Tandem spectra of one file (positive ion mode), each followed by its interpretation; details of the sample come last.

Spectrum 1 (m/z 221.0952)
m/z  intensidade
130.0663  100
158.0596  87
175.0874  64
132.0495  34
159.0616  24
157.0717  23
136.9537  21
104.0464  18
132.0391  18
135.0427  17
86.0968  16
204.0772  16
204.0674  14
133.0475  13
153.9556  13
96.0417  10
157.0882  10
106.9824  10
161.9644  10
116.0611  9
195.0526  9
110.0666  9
C11H13N2O3+; most likely C11H12N2O3 as [M+H]+. No structure assigned. Elutes at 126 s.
Ranked candidates for C11H12N2O3 [M+H]+: 2-hydroxy-tryptophan, NC(Cc1c(O)[nH]c2ccccc12)C(=O)O, p=20%; Oxindolylalanine, NC(CC1C(=O)Nc2ccccc21)C(=O)O, p=9%; none of these, p=71%
Peak assignments: 204.0674 C11H10NO3+ loss of NH3; 175.0874 C10H11N2O+ loss of CH2O2; 158.0596 C10H8NO+ loss of CH5NO2; 135.0427 C8H7O2+ loss of C3H6N2O; 130.0663 C9H8N+ loss of C2H5NO3

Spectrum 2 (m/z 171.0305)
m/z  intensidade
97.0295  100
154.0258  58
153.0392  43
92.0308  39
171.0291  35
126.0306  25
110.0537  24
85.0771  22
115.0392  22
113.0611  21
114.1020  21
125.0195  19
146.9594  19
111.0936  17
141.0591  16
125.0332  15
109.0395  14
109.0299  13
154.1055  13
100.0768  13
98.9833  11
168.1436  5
C7H7O5+; most likely C7H6O5 as [M+H]+. No structure assigned. Elutes at 127 s.

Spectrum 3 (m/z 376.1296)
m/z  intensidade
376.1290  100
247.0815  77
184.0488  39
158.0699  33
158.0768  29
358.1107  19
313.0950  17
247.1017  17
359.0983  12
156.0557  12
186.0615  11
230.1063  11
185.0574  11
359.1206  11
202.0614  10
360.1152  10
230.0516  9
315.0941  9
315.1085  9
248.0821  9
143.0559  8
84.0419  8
Precursor loses NH3 to 359.0983, C5H7NO3 to 247.0815. Elutes at 131 s.

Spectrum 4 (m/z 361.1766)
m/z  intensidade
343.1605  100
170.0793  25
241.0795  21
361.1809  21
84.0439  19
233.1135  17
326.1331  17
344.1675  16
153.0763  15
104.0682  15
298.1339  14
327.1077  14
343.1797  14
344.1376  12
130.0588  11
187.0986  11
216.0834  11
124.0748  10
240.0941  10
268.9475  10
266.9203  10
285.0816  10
Precursor loses H2O to 343.1605. Elutes at 136 s.

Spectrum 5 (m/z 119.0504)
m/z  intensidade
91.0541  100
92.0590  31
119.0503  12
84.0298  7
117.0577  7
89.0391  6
C8H7O+; most likely C8H6O as [M+H]+. No structure assigned. Elutes at 143 s.
Ranked candidates for C8H6O [M+H]+: Benzofuran, c1ccc2occc2c1, p=16%; none of these, p=84%
Peak assignments: 119.0503 precursor; 91.0541 C7H7+ loss of CO; 89.0391 C7H5+ loss of CH2O

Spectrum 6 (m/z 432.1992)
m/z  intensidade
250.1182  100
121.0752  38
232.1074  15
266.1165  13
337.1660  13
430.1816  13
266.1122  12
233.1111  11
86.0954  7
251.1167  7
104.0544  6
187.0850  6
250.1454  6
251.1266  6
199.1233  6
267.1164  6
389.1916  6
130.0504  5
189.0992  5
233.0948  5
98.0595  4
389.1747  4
Formula candidates: C22H30N3O4S+, score 0.20. By mass alone: 86.0954 C5H12N+. Elutes at 145 s.

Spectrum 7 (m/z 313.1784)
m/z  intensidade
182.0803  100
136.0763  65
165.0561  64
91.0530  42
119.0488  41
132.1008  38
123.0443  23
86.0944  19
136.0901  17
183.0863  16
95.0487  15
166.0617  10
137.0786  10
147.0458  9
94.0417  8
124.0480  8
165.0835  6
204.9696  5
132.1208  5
Formula candidates: C15H25N2O5+, score 0.22. Elutes at 146 s.

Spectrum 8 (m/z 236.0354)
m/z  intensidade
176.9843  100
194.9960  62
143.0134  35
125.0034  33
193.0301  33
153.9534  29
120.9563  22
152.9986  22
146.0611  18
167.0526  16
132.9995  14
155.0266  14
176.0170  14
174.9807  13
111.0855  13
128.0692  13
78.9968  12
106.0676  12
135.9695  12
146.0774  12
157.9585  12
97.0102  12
Formula candidates: C6H10N3O5S+, score 0.18. Elutes at 147 s.

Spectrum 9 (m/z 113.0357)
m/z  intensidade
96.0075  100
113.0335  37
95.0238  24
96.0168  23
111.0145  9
Tentatively Uracil, O=c1cc[nH]c(=O)[nH]1 (C4H4N2O2, [M+H]+). Elutes at 149 s.
Ranked candidates for C4H4N2O2 [M+H]+: Uracil, O=c1cc[nH]c(=O)[nH]1, p=61%; none of these, p=39%
Peak assignments: 113.0335 precursor; 96.0075 C4H2NO2+ loss of NH3; 95.0238 C4H3N2O+ loss of H2O

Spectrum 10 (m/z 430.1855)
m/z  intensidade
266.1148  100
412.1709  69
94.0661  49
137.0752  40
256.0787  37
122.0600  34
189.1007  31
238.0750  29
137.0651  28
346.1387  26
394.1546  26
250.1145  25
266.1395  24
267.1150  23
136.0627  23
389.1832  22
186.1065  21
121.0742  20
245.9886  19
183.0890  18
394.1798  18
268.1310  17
Precursor loses H2O to 412.1709, C6H10O5 to 268.1310. By mass alone: 94.0661 C6H8N+. Elutes at 150 s.

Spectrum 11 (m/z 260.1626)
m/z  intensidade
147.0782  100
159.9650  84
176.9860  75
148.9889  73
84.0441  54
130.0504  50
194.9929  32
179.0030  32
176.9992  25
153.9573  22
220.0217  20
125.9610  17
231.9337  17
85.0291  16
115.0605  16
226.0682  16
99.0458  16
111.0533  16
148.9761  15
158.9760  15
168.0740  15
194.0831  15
By mass alone: 99.0458 C5H7O2+, 85.0291 C4H5O2+. Elutes at 156 s.

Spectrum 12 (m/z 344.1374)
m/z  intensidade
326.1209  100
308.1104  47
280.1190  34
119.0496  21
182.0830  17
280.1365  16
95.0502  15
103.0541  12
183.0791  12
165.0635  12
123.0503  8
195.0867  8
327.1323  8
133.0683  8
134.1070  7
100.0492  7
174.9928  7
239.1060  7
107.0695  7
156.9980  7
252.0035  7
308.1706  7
Precursor loses CH2O2 + H2O to 280.1190, C6H10O5 to 182.0830. By mass alone: 107.0695 C4H11O3+. Elutes at 162 s.

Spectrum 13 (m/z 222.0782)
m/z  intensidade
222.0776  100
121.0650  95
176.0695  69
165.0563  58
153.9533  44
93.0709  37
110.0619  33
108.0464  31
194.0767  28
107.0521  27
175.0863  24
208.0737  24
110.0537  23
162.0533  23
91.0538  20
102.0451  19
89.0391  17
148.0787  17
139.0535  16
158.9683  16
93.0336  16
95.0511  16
Tentative composition C11H12NO4+. Elutes at 163 s.

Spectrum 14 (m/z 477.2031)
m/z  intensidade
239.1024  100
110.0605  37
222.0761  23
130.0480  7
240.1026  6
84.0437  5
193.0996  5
C22H29N4O8+; most likely C11H14N2O4 as [2M+H]+. No structure assigned. Another ion of the same compound would help confirm this. Elutes at 164 s.
Peak assignments: 240.1026 C15H14NO2+; 239.1024 C11H15N2O4+; 222.0761 C11H12NO4+; 110.0605 C6H8NO+; 84.0437 C4H6NO+

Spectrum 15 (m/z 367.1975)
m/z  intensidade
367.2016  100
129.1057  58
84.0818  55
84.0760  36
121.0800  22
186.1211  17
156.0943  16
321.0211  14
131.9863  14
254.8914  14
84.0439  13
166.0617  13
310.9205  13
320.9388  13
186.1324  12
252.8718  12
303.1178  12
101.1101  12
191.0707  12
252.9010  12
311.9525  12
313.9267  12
By mass alone: 84.0818 C5H10N+. Elutes at 167 s.

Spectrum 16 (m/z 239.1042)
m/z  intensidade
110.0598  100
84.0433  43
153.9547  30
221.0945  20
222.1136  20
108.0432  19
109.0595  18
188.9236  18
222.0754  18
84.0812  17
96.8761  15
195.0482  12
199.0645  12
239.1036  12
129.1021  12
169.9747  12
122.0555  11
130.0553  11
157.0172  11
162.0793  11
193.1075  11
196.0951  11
Tentative composition C11H15N2O4+. Elutes at 172 s.
Ranked candidates for C11H14N2O4 [M+H]+: gamma-Glutaminyl-4-hydroxybenzene, NC(CCC(=O)Nc1ccc(O)cc1)C(=O)O, p=20%; N-(p-hydroxyphenyl)-glutamine, NC(=O)CCC(Nc1ccc(O)cc1)C(=O)O, p=9%; 2-amino-5-(3-hydroxyanilino)-5-oxopentanoic acid, NC(CCC(=O)Nc1cccc(O)c1)C(=O)O, p=4%; 2-amino-5-(2-hydroxyanilino)-5-oxopentanoic acid, NC(CCC(=O)Nc1ccccc1O)C(=O)O, p=3%; none of these, p=64%
Peak assignments: 239.1036 precursor; 222.0754 C11H12NO4+ loss of NH3; 221.0945 C11H13N2O3+ loss of H2O; 196.0951 C10H14NO3+ loss of HNCO; 110.0598 C6H8NO+ loss of C5H7NO3; 109.0595 C2H9N2O3+ loss of C9H6O; 108.0432 C6H6NO+ loss of C5H9NO3; 84.0812 C5H10N+ loss of C6H5NO4; 84.0433 C4H6NO+ loss of C7H9NO3

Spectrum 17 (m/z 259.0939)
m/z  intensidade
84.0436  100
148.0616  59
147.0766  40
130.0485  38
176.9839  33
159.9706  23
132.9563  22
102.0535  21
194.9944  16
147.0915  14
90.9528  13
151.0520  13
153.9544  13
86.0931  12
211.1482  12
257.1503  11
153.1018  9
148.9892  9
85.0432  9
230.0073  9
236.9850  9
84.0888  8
Tentative composition C10H15N2O6+. Elutes at 174 s.
Ranked candidates: .gamma.-Glutamyl-L-glutamic Acid, NC(CCC(=O)NC(CCC(=O)O)C(=O)O)C(=O)O as [M+H-H2O]+, p=7%; PyroGlu-Glu, O=C(O)CCC(NC(=O)C1CCC(=O)N1)C(=O)O as [M+H]+, p=5%; none of these, p=88%
Peak assignments: 153.1018 C8H13N2O+ loss of C2H2O5; 151.0520 C7H7N2O2+ loss of C3H8O4; 148.0616 C5H10NO4+ loss of C5H5NO2; 147.0915 C9H11N2+ loss of CH4O6; 147.0766 C5H11N2O3+ loss of C5H4O3; 130.0485 C5H8NO3+ loss of C5H7NO3; 102.0535 C4H8NO2+ loss of C6H7NO4; 84.0436 C4H6NO+ loss of C6H9NO5

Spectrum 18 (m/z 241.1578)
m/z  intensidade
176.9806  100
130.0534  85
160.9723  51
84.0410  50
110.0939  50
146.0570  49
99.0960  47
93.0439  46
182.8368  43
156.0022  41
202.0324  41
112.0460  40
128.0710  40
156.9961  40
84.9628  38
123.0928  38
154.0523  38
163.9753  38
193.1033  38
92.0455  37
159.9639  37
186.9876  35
Tentative composition C12H21N2O3+. Another ion of the same compound would help confirm this. Elutes at 174 s.

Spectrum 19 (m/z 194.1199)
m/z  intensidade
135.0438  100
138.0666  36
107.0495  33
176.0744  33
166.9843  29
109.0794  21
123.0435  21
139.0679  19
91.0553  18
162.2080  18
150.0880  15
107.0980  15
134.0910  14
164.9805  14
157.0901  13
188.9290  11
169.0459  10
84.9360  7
C11H16NO2+; most likely C11H15NO2 as [M+H]+. No structure assigned. Elutes at 182 s.
Ranked candidates for C11H15NO2 [M+H]+: CNC(C)Cc1cccc(C(=O)O)c1 (in silico), p=8%; 1,3-Benzodioxolylbutanamine, CCC(N)Cc1ccc2c(c1)OCO2, p=7%; none of these, p=85%
Peak assignments: 135.0438 C8H7O2+ loss of C3H9N; 123.0435 C7H7O2+ loss of C4H9N; 107.0495 C7H7O+ loss of C4H9NO; 91.0553 C7H7+ loss of C4H9NO2

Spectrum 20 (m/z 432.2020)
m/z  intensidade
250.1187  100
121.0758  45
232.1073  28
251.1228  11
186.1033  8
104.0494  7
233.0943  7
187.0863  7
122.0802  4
Formula candidates: C18H30N3O9+, score 0.09. Elutes at 198 s.

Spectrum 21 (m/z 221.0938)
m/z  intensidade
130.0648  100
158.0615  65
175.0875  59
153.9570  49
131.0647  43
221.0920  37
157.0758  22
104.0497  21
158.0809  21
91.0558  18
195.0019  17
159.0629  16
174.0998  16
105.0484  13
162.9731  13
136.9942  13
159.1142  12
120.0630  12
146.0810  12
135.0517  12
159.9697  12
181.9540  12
C11H13N2O3+; most likely C11H12N2O3 as [M+H]+. No structure assigned. Elutes at 199 s.

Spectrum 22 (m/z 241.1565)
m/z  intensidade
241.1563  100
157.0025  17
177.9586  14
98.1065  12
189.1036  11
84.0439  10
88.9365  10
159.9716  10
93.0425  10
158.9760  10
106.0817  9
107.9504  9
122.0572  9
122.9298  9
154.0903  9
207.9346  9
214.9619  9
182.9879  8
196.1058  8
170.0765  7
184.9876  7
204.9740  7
Tentative composition C12H21N2O3+. Another ion of the same compound would help confirm this. Elutes at 204 s.
